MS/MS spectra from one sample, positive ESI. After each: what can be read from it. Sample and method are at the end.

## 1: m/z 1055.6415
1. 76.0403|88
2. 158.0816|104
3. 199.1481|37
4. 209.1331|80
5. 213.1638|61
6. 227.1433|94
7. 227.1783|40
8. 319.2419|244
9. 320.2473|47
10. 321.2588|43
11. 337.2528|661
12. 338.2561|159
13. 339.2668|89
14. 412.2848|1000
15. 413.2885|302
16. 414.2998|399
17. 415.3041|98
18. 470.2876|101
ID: By mass alone: 158.0816 C7H12NO3+, 76.0403 C2H6NO2+. Formula: undetermined. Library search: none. RT = 9.8 min

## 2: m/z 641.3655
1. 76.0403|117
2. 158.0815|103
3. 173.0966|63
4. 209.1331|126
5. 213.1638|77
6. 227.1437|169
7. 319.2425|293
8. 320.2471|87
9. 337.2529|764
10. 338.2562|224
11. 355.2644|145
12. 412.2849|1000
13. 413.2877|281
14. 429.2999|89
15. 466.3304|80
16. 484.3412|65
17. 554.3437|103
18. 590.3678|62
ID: By mass alone: 158.0815 C7H12NO3+, 76.0403 C2H6NO2+. Formula: undetermined. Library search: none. RT = 9.9 min

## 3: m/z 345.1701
1. 83.0500|83 "C5H7O+"
2. 95.0864|23
3. 109.0290|130 "C6H5O2+"
4. 135.0809|30
5. 139.0758|544 "C8H11O2+"
6. 140.0791|46
7. 143.0709|21
8. 163.0754|30
9. 163.1485|22
10. 165.0912|1000 "C10H13O2+"
11. 166.0945|116
12. 181.0863|204 "C10H13O3+"
13. 182.0898|23
ID: Likely formula C20H24O5 ([M+H]+, ion C20H25O5+). (p = 0.87). RT = 9.9 min

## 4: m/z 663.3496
1. 84.0816|1000 "C5H10N+"
2. 130.1597|68 "C8H20N+"
3. 135.0809|90 "C9H11O+"
4. 140.0711|106 "C7H10NO2+"
5. 144.1028|63 "C7H14NO2+"
6. 158.0832|99
7. 160.0759|69 "C10H10NO+"
8. 173.0963|67 "C12H13O+"
9. 209.1157|56 "C8H13N6O+"
10. 255.1715|97 "C13H23N2O3+"
11. 259.1444|147 "C15H19N2O2+"
12. 283.1651|109
13. 304.1460|55 "C19H18N3O+"
14. 319.2423|85 "C24H31+"
15. 337.2527|155 "C24H33O+"
16. 388.1867|52
17. 395.1932|57 "C18H27N4O6+"
18. 412.2846|125
ID: Tentative composition C35H47N6O7+. (p = 0.79). RT = 9.8 min

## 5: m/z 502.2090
1. 76.0403|1000 "C2H6NO2+"
2. 135.0807|492 "C9H11O+"
3. 158.0814|637 "C7H12NO3+"
4. 173.0964|598 "C12H13O+"
5. 185.1332|564 "C14H17+"
6. 213.1283|472 "C15H17O+"
7. 227.0841|436
8. 227.1433|434 "C16H19O+"
9. 229.0810|559
10. 319.2418|556
11. 321.2571|466
12. 337.2527|923
13. 338.2558|504
14. 339.2672|531
15. 412.2881|416
16. 413.2640|888
17. 414.3073|535
18. 466.2051|482
ID: Likely formula C26H31NO9 ([M+H]+, ion C26H32NO9+). This scan alone may not settle the call. (p = 0.80). RT = 9.9 min

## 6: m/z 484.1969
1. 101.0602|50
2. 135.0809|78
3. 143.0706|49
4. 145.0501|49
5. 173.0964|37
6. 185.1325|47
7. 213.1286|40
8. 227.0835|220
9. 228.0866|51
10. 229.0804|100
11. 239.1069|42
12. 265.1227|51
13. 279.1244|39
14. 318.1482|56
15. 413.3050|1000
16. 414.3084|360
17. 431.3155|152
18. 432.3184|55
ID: Ion formula C26H30NO8+; adduct and structure open. This scan alone may not settle the call. Much of the strong signal is not assigned to this ion. RT = 9.9 min

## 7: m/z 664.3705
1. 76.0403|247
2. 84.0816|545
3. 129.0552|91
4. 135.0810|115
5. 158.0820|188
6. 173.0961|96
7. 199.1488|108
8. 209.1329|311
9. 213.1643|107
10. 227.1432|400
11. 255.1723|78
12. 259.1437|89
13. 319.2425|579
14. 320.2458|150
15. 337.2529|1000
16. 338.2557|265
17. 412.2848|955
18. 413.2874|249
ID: By mass alone: 158.0820 C7H12NO3+, 135.0810 C9H11O+, 129.0552 C6H9O3+, 84.0816 C5H10N+. Often a marker: 84.0816 (lysine or pipecolate immonium); isomers are possible. Formula: undetermined. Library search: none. RT = 9.8 min

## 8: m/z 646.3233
1. 84.0816|1000 "C5H10N+"
2. 85.0850|53
3. 112.0762|63 "C6H10NO+"
4. 120.0813|53 "C8H10N+"
5. 130.0655|47 "C9H8N+"
6. 140.0710|112 "C7H10NO2+"
7. 144.1022|60 "C7H14NO2+"
8. 158.0839|87
9. 160.0759|94 "C10H10NO+"
10. 199.1082|52 "C9H15N2O3+"
11. 231.1497|51 "C14H19N2O+"
12. 255.1705|96 "C13H23N2O3+"
13. 259.1442|117 "C15H19N2O2+"
14. 283.1652|67 "C14H23N2O4+"
15. 304.1453|43 "C19H18N3O+"
16. 337.2531|35
17. 395.1928|49 "C18H27N4O6+"
18. 452.2775|83 "C23H38N3O6+"
ID: Likely formula C35H43N5O7 ([M+H]+, ion C35H44N5O7+). Class: Carboxylic acids and derivatives. (p = 0.86). RT = 9.7 min.
Possible structures for C35H43N5O7 [M+H]+ (probability): apicidin F, COn1cc(CC2N=C(O)C(CCCCCC(=O)O)N=C(O)C3CCCCN3C(=O)C(Cc3ccccc3)N=C2O)c2ccccc21, p=0.14; not listed, p=0.86

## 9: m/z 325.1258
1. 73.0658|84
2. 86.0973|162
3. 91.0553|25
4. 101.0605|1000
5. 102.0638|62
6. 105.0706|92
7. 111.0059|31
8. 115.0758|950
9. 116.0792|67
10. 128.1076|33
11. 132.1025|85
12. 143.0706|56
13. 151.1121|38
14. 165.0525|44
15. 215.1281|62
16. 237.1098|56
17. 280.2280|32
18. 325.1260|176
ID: By mass alone: 132.1025 C6H14NO2+, 115.0758 C6H11O2+, 105.0706 C8H9+, 101.0605 C5H9O2+, 86.0973 C5H12N+. Often a marker: 86.0973 (leucine or isoleucine immonium); isomers are possible. Formula: undetermined. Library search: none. RT = 9.9 min

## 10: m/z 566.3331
1. 76.0402|125 "C2H6NO2+"
2. 135.0810|150 "C9H11O+"
3. 158.0815|87 "C7H12NO3+"
4. 159.1169|105 "C12H15+"
5. 173.0961|132 "C12H13O+"
6. 209.1172|186 "C12H17O3+"
7. 209.1332|158 "C16H17+"
8. 213.1644|109 "C16H21+"
9. 227.1435|180 "C16H19O+"
10. 319.2423|332
11. 320.2456|105
12. 337.2529|601 "C24H33O+"
13. 338.2563|172
14. 355.2634|1000 "C24H35O2+"
15. 356.2660|243
16. 412.2845|379 "C26H38NO3+"
17. 413.2883|152
18. 426.2990|111 "C24H42O6+•"
ID: [M+H]+ of C30H47NO9; a weak lead is CC(CCC(=O)NCC(=O)O)C1CCC2C3C(O)CC4CC(OC(=O)CCC(=O)O)CCC4(C)C3CC(O)C12C or something close to it. Class: Steroids and steroid derivatives. (p = 0.51). RT = 9.9 min.
Possible structures for C30H47NO9 [M+H]+ (probability): CC(CCC(=O)NCC(=O)O)C1CCC2C3C(O)CC4CC(OC(=O)CCC(=O)O)CCC4(C)C3CC(O)C12C, p=0.35; not listed, p=0.65

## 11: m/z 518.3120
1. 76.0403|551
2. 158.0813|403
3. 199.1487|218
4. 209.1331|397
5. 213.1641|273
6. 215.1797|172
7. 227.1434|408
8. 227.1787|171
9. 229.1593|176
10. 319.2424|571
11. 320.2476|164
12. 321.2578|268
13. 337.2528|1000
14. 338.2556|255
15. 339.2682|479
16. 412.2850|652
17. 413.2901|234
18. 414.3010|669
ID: Candidate ion formulas, none certain: C29H44NO7+ 0.36. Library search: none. RT = 9.9 min

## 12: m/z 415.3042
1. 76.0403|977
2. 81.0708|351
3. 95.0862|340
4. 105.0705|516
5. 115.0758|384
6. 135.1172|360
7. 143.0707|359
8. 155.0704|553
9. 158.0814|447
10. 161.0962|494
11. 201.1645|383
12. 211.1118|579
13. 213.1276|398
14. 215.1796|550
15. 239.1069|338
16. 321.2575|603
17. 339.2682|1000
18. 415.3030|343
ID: By mass alone: 158.0814 C7H12NO3+, 135.1172 C10H15+, 115.0758 C6H11O2+, 105.0705 C8H9+, 95.0862 C7H11+, 81.0708 C6H9+. Formula: undetermined. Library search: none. RT = 9.9 min

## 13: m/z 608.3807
1. 76.0403|346 "C2H6NO2+"
2. 135.0809|239 "C9H11O+"
3. 143.0707|327
4. 158.0815|209 "C7H12NO3+"
5. 173.0964|174 "C12H13O+"
6. 209.1331|327 "C16H17+"
7. 213.1641|176 "C16H21+"
8. 218.1027|137 "C9H16NO5+"
9. 227.1433|366 "C16H19O+"
10. 227.1782|141
11. 228.1466|138
12. 319.2423|573 "C24H31+"
13. 320.2458|333
14. 337.2527|1000 "C24H33O+"
15. 338.2560|587 "C16H36NO6+"
16. 412.2847|508 "C26H38NO3+"
17. 413.2879|466
18. 466.3318|157 "C30H44NO3+"
ID: Likely formula C33H53NO9 ([M+H]+, ion C33H54NO9+). (p = 0.82). RT = 9.9 min.
Possible structures for C33H53NO9 [M+H]+ (probability): CC(CCC(=O)NCC(=O)O)C1CCC2C3C(O)CC4CC(OC(=O)CCCCCC(=O)O)CCC4(C)C3CC(O)C12C (in silico), p=0.12; CC(CCC(=O)NCC(=O)O)C1CCC2C3C(O)CC4CC(O)CCC4(C)C3CC(OC(=O)CCCCCC(=O)O)C12C (in silico), p=0.03; not listed, p=0.85

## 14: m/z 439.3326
1. 67.0553|158 "C5H7+"
2. 69.0709|29
3. 81.0708|236 "C6H9+"
4. 95.0864|250 "C7H11+"
5. 109.1017|105 "C8H13+"
6. 123.1174|96 "C9H15+"
7. 135.1171|26
8. 137.1330|86 "C10H17+"
9. 143.0708|44
10. 151.1485|28
11. 159.1168|26
12. 161.1075|1000 "C10H13N2+"
13. 162.1111|95
14. 173.1330|52 "C13H17+"
15. 209.1542|30
16. 279.2321|101 "C18H31O2+"
17. 335.2379|30
18. 353.2474|51 "C24H33O2+"
ID: Tentative composition C28H43N2O2+. (p = 0.50). RT = 9.9 min

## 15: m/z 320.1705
1. 73.0658|178 "C4H9O+"
2. 101.0605|97 "C5H9O2+"
3. 105.0705|36
4. 115.0759|870 "C6H11O2+"
5. 116.0792|56
6. 143.0707|1000
7. 144.0740|80
ID: Likely formula C14H22O7 ([M+NH4]+, ion C14H26NO7+). (p = 0.85). RT = 9.9 min

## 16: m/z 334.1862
1. 55.0553|65 "C4H7+"
2. 69.0709|551 "C5H9+"
3. 73.0657|203 "C4H9O+"
4. 87.0812|124 "C5H11O+"
5. 95.0865|82 "C7H11+"
6. 97.1018|105 "C7H13+"
7. 101.0604|189 "C5H9O2+"
8. 105.0706|164 "C8H9+"
9. 115.0758|646 "C6H11O2+"
10. 129.0916|145 "C7H13O2+"
11. 135.0807|66 "C9H11O+"
12. 143.0707|1000
13. 144.0741|83
14. 157.0862|626 "C8H13O3+"
15. 158.0899|65
16. 173.0962|83 "C12H13O+"
17. 269.1898|117
18. 287.2004|126
ID: Likely formula C15H24O7 ([M+NH4]+, ion C15H28NO7+). (p = 0.86). RT = 9.9 min

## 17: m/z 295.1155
1. 73.0658|317 "C4H9O+"
2. 91.0551|186 "C7H7+"
3. 95.0863|266 "C7H11+"
4. 101.0604|558 "C5H9O2+"
5. 105.0706|776 "C8H9+"
6. 106.0739|145
7. 107.0861|156 "C8H11+"
8. 109.1020|163 "C8H13+"
9. 115.0758|1000 "C6H11O2+"
10. 116.0792|456
11. 121.1018|185 "C9H13+"
12. 143.0707|687
13. 149.1328|172 "C11H17+"
14. 181.1339|188
15. 183.0632|719 "C7H12NaO4+"
16. 185.1177|518 "C10H17O3+"
17. 191.1071|199 "C12H15O2+"
18. 295.1156|766 "C13H20NaO6+ precursor"
ID: Likely formula C13H20O6 ([M+Na]+, ion C13H20NaO6+). This scan alone may not settle the call. (p = 0.71). RT = 9.9 min

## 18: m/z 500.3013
1. 76.0403|627 "C2H6NO2+"
2. 135.0806|302 "C9H11O+"
3. 158.0814|500 "C7H12NO3+"
4. 173.0966|410 "C12H13O+"
5. 199.1487|294 "C15H19+"
6. 209.1331|430 "C16H17+"
7. 213.1640|300 "C16H21+"
8. 227.0836|764
9. 227.1431|451 "C16H19O+"
10. 229.0803|390
11. 319.2421|789 "C24H31+"
12. 337.2529|1000 "C24H33O+"
13. 338.2561|283
14. 339.2678|286
15. 411.2503|443
16. 412.2879|678
17. 413.2636|614
18. 466.2036|303
ID: Tentative composition C29H42NO6+. This ion alone may not settle the call. (p = 0.60). RT = 9.9 min

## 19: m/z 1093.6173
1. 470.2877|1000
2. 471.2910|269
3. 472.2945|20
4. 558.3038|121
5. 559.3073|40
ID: Tentative composition C58H90N2NaO16+. (p = 0.68). RT = 9.8 min

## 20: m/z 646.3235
1. 84.0816|1000 "C5H10N+"
2. 112.0761|77 "C6H10NO+"
3. 135.0809|108 "C9H11O+"
4. 140.0711|114 "C7H10NO2+"
5. 158.0833|109
6. 160.0759|101 "C10H10NO+"
7. 255.1710|111 "C13H23N2O3+"
8. 259.1445|100 "C15H19N2O2+"
9. 283.1648|82
10. 337.2529|111 "C24H33O+"
11. 412.2821|68
12. 452.2770|316 "C23H38N3O6+"
13. 453.2803|101
14. 469.2942|106
15. 470.2973|59
16. 542.3459|289
17. 558.3163|75
18. 630.3613|72
ID: Likely formula C35H43N5O7 ([M+H]+, ion C35H44N5O7+). This scan alone may not settle the call. (p = 0.77). RT = 9.9 min.
Possible structures for C35H43N5O7 [M+H]+ (probability): apicidin F, COn1cc(CC2N=C(O)C(CCCCCC(=O)O)N=C(O)C3CCCCN3C(=O)C(Cc3ccccc3)N=C2O)c2ccccc21, p=0.10; not listed, p=0.90

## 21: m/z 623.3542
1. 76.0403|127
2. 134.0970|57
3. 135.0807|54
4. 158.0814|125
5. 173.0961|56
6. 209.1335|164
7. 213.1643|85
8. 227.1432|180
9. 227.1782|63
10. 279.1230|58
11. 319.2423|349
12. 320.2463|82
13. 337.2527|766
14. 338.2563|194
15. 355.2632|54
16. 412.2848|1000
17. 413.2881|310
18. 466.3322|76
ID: By mass alone: 135.0807 C9H11O+, 134.0970 C9H12N+. Candidate ion formulas, none certain: C32H51N2O10+ 0.13. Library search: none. RT = 9.9 min

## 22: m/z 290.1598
1. 55.0554|95 "C4H7+"
2. 57.0710|46 "C4H9+"
3. 69.0710|45 "C5H9+"
4. 71.0866|94 "C5H11+"
5. 73.0658|469 "C4H9O+"
6. 85.0293|165 "C4H5O2+"
7. 85.0656|77 "C5H9O+"
8. 97.1020|394 "C7H13+"
9. 101.0605|194 "C5H9O2+"
10. 105.0705|122 "C8H9+"
11. 111.0447|46 "C6H7O2+"
12. 113.0603|90 "C6H9O2+"
13. 115.0758|1000 "C6H11O2+"
14. 121.1016|46 "C9H13+"
15. 129.0551|98 "C6H9O3+"
16. 133.0866|113 "C6H13O3+"
17. 143.0707|442
18. 185.1177|98 "C10H17O3+"
ID: Likely formula C13H20O6 ([M+NH4]+, ion C13H24NO6+). (p = 0.86). RT = 9.8 min

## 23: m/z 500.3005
1. 76.0403|533 "C2H6NO2+"
2. 107.0861|114 "C8H11+"
3. 158.0814|390 "C7H12NO3+"
4. 159.1174|131 "C12H15+"
5. 199.1488|217 "C15H19+"
6. 209.1329|356 "C16H17+"
7. 211.1491|122 "C16H19+"
8. 213.1642|232 "C16H21+"
9. 227.1433|453 "C16H19O+"
10. 227.1787|169
11. 319.2424|656 "C24H31+"
12. 320.2461|161
13. 337.2528|1000 "C24H33O+"
14. 338.2569|273
15. 412.2848|572 "C26H38NO3+"
16. 413.2898|181
17. 466.2050|192
18. 484.2150|109
ID: Tentative composition C29H42NO6+. This ion alone may not settle the call. (p = 0.77). RT = 9.8 min

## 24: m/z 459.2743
1. 90.0559|165
2. 95.0864|184 "C7H11+"
3. 101.0605|139 "C5H9O2+"
4. 105.0707|177 "C8H9+"
5. 107.0498|129 "C7H7O+"
6. 107.0861|119 "C8H11+"
7. 109.1018|147 "C8H13+"
8. 121.1016|119 "C9H13+"
9. 229.1592|127 "C16H21O+"
10. 243.1383|134 "C16H19O2+"
11. 317.2267|204 "C24H29+"
12. 325.2534|146 "C23H33O+"
13. 335.2374|993 "C24H31O+"
14. 336.2407|226
15. 353.2477|1000 "C24H33O2+"
16. 354.2496|256
17. 355.2629|280 "C24H35O2+"
18. 371.2582|134 "C24H35O3+"
ID: Tentative composition C27H39O6+. (p = 0.81). RT = 9.9 min

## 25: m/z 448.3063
1. 76.0403|505 "C2H6NO2+"
2. 101.0604|365 "C5H9O2+"
3. 115.0758|198 "C6H11O2+"
4. 135.0809|247 "C9H11O+"
5. 143.0707|425
6. 158.0813|324 "C7H12NO3+"
7. 209.1330|291 "C16H17+"
8. 213.1641|185 "C16H21+"
9. 215.1798|202 "C16H23+"
10. 227.1433|267 "C16H19O+"
11. 319.2423|451 "C24H31+"
12. 321.2576|363 "C24H33+"
13. 337.2527|779 "C24H33O+"
14. 338.2562|214
15. 339.2681|562 "C24H35O+"
16. 412.2845|617 "C26H38NO3+"
17. 413.2877|211
18. 414.3000|1000
ID: Ion formula C26H42NO5+; adduct and structure open. Class: Steroids and steroid derivatives. (p = 1.00). RT = 9.9 min

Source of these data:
Sample origin: Fusarium fujikuroi
Instrument: Q Exactive
Medium: high-nitrogen ICI medium (60 mM NH4NO3)
Material: culture extract
Treatment: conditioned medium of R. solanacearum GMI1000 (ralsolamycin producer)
Data set: Fusarium
Keywords: Co-Culture 10% ICI 100% ICI
